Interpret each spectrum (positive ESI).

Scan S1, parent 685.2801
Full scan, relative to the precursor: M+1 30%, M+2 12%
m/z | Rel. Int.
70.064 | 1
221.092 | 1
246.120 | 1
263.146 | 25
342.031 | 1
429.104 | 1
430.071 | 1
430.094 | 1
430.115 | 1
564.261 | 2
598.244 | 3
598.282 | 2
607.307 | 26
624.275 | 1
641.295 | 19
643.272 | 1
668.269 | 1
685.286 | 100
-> Precursor loses CO2 to 641.295. RT = 536 s

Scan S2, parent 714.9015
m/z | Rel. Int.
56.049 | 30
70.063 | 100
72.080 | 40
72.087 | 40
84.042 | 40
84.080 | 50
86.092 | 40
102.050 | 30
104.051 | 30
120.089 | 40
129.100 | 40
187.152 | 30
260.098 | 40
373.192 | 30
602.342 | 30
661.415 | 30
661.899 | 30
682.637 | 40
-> Fragments with one fitting formula: 84.080 C5H10N+, 72.080 C4H10N+, 56.049 C3H6N+. Possible markers: 84.080 (lysine or pipecolate immonium). The spectrum may be mixed. RT = 525 s

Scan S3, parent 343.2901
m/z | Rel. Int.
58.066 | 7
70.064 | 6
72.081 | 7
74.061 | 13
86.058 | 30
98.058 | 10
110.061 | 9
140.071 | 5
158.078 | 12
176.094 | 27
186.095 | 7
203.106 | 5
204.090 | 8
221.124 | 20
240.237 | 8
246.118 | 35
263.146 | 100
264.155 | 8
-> Fragments with one fitting formula: 110.061 C6H8NO+, 74.061 C3H8NO+, 72.081 C4H10N+, 70.064 C4H8N+, 58.066 C3H8N+. The spectrum may be mixed. RT = 574 s

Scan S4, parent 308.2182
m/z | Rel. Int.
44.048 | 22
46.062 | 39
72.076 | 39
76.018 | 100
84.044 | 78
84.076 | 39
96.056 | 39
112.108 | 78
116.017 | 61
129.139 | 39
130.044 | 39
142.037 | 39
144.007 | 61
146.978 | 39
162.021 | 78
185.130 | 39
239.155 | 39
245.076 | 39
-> Fragments with one fitting formula: 129.139 C7H17N2+, 44.048 C2H6N+. The spectrum may be mixed. RT = 539 s

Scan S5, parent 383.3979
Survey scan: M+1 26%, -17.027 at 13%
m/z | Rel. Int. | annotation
45.924 | 3 | 
46.064 | 100 | C2H8N+
46.899 | 3 | 
59.058 | 3 | 
70.068 | 6 | 
72.083 | 6 | 
83.085 | 3 | 
86.095 | 6 | 
101.098 | 3 | 
116.070 | 3 | 
156.069 | 3 | 
164.926 | 6 | 
168.968 | 6 | 
183.082 | 6 | 
198.110 | 6 | 
206.044 | 6 | 
215.145 | 9 | 
348.159 | 6 | 
-> Ion formula probably C24H51N2O+. RT = 577 s

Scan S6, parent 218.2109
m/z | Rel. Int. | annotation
70.062 | 50 | 
84.080 | 100 | C5H10N+
84.089 | 50 | 
218.212 | 50 | precursor
-> Ion formula probably C12H28NO2+. The spectrum may be mixed. RT = 579 s.
Ranked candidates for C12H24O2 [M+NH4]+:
Dodecanoic acid, CCCCCCCCCCCC(=O)O 30%
Methyl undecanoate, CCCCCCCCCCC(=O)OC 5%
other 65%

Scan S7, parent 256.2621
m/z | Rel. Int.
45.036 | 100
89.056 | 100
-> Ion formula probably C16H34NO+. A better scan would help confirm this. Much of the strong signal is not assigned to this ion. The spectrum may be mixed. RT = 578 s

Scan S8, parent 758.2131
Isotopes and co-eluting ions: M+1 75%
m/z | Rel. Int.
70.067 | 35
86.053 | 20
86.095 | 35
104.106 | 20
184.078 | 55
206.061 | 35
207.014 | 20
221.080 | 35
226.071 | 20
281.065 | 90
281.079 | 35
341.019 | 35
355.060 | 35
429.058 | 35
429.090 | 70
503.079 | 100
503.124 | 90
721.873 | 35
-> Fragments with one fitting formula: 104.106 C5H14NO+. Possible markers: 104.106 (choline). Tentative formulas, best first: C32H40NO20+, score 0.31. RT = 547 s

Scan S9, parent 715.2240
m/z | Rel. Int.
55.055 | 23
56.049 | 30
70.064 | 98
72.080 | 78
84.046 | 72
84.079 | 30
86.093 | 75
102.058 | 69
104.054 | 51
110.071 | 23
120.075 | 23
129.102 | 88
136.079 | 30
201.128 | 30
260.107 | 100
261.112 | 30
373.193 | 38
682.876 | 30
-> Fragments with one fitting formula: 84.046 C4H6NO+, 72.080 C4H10N+, 70.064 C4H8N+, 56.049 C3H6N+, 55.055 C4H7+. Possible markers: 84.046 (glutamate or glutamine fragment), 70.064 (proline immonium). Tentative formulas, best first: C43H34F3N2O3S+, score 0.15; C46H33F2N2O2S+, score 0.15. The spectrum may be mixed. RT = 522 s

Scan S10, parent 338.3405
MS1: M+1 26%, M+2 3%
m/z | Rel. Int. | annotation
55.054 | 24 | C4H7+
57.071 | 48 | C4H9+
67.055 | 19 | C5H7+
69.069 | 100 | C5H9+
71.088 | 41 | 
79.053 | 24 | C6H7+
81.067 | 28 | 
83.085 | 69 | C6H11+
93.069 | 19 | C7H9+
95.086 | 47 | C7H11+
97.102 | 59 | C7H13+
107.085 | 19 | C8H11+
109.099 | 19 | 
111.116 | 24 | C8H15+
114.093 | 29 | C6H12NO+
121.099 | 24 | 
128.106 | 19 | C7H14NO+
135.117 | 24 | C10H15+
-> Ion formula probably C22H44NO+. RT = 577 s

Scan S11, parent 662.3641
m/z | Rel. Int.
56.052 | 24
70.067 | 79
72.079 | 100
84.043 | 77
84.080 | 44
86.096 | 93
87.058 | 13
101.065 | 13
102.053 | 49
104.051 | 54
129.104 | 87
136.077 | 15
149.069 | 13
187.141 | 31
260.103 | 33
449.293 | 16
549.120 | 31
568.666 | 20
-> Fragments with one fitting formula: 129.104 C6H13N2O+, 86.096 C5H12N+, 84.080 C5H10N+, 72.079 C4H10N+. Possible markers: 86.096 (leucine or isoleucine immonium), 84.080 (lysine or pipecolate immonium). The spectrum may be mixed. RT = 532 s

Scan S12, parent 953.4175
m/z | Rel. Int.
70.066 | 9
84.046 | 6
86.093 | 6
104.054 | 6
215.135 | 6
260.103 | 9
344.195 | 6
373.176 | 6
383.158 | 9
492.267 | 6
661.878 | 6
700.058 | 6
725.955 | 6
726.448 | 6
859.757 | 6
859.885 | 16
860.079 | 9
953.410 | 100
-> Fragments with one fitting formula: 84.046 C4H6NO+, 70.066 C4H8N+. Possible markers: 84.046 (glutamate or glutamine fragment), 70.066 (proline immonium). The spectrum may be mixed. RT = 522 s

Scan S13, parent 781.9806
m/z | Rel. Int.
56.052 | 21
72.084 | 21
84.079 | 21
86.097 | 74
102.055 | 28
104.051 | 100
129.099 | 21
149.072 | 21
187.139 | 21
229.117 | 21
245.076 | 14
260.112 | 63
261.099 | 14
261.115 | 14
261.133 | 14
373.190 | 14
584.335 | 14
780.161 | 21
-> Fragments with one fitting formula: 102.055 C4H8NO2+, 86.097 C5H12N+. Possible markers: 86.097 (leucine or isoleucine immonium). The spectrum may be mixed. RT = 522 s

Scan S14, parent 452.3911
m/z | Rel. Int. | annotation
89.059 | 100 | 
133.081 | 100 | 
145.112 | 50 | 
239.149 | 50 | C10H23O6+
-> Likely formula C24H50O6 ([M+NH4]+, ion C24H54NO6+). Class: Organooxygen compounds. A better scan would help confirm this. The spectrum may be mixed. RT = 578 s.
Ranked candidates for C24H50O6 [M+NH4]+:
CCCCCCCCCCCCCCOCCOCCOCCOCCOCCO 28%
CCCCCCCCCCCCC(C)OCCOCCOCCOCCOCCO (in silico) 6%
other 66%

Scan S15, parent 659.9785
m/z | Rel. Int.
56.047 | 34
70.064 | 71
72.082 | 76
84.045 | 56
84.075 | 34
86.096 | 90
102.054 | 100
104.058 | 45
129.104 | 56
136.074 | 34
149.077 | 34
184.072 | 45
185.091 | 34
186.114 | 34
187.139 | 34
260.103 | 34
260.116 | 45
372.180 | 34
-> Fragments with one fitting formula: 129.104 C6H13N2O+, 102.054 C4H8NO2+, 86.096 C5H12N+, 84.045 C4H6NO+, 72.082 C4H10N+, 70.064 C4H8N+. Possible markers: 84.045 (glutamate or glutamine fragment), 70.064 (proline immonium). The spectrum may be mixed. RT = 527 s

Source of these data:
Source: Homo sapiens
Instrument: ABI Sciex 6600 TripleTOF
Study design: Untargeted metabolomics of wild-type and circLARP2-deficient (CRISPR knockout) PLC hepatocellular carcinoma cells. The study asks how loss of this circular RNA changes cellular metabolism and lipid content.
Sample: strain: PLC/PRF/5 (PLC) hepatocellular carcinoma cell line; material: Cultured cells; genotype: circLARP2 knockout; chromatography: HILIC; ACQUITY UPLC BEH Amide (100 x 2.1mm,1.7um)
Project: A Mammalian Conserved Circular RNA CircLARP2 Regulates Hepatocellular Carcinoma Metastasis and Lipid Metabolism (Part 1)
